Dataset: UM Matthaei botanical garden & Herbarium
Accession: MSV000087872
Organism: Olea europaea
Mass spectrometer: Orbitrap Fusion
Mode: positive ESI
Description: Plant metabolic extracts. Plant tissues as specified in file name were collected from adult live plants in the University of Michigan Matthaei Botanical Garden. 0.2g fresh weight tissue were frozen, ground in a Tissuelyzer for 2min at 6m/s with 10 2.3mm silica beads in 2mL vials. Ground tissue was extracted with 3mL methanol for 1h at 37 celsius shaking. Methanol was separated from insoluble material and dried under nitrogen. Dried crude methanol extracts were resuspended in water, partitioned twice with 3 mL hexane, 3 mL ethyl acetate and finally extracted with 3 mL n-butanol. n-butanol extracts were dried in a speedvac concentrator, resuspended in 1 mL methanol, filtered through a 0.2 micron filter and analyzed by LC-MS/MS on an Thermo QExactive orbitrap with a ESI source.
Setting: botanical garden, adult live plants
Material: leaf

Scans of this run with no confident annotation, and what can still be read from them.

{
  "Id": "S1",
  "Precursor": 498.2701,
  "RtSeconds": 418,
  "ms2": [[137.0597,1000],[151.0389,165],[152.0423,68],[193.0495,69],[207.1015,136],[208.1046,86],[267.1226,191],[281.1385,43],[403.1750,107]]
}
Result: Tentative composition C25H40NO9+. Another ion of the same compound would help confirm this.
Annotated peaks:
  151.0389 = C8H7O3+
  193.0495 = C10H9O4+
  207.1015 = C12H15O3+
  267.1226 = C14H19O5+
  281.1385 = C15H21O5+
  403.1750 = C22H27O7+ (loss of C3H13NO2)

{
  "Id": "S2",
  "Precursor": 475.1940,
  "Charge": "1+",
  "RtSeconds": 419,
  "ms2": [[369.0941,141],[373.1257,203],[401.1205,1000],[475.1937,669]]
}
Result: Ion C23H32NaO9+, likely [M+Na]+ of C23H32O9; structure open.
Annotated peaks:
  373.1257 = C18H22NaO7+
  401.1205 = C19H22NaO8+ (loss of C4H10O)
  475.1937 = C23H32NaO9+ (precursor)

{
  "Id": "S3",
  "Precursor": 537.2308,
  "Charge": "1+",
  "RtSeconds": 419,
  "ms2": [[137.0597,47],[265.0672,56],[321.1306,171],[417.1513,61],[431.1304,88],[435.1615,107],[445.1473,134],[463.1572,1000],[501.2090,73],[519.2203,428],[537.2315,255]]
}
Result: Ion C25H38NaO11+, likely [M+Na]+ of C25H38O11; structure open.
Annotated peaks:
  265.0672 = C11H14NaO6+
  321.1306 = C15H22NaO6+
  417.1513 = C20H26NaO8+
  435.1615 = C20H28NaO9+
  463.1572 = C21H28NaO10+ (loss of C4H10O)
  519.2203 = C25H36NaO10+ (loss of H2O)
  537.2315 = C25H38NaO11+ (precursor)
